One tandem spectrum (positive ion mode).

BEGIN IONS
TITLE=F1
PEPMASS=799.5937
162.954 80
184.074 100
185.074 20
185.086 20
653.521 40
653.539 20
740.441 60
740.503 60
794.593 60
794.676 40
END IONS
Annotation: Losses from the precursor: C6H10O4 to 653.539. Ion C44H84N2O8P+, likely [M+NH4]+ of C44H80NO8P; structure open. Likely class: Glycerophospholipids. It comes off at 111 s.

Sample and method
Sample origin: Homo sapiens
Mass spectrometer: ABI Sciex 6600 TripleTOF
Genotype: wild type
Strain: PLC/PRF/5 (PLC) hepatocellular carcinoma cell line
Material: Cultured cells
This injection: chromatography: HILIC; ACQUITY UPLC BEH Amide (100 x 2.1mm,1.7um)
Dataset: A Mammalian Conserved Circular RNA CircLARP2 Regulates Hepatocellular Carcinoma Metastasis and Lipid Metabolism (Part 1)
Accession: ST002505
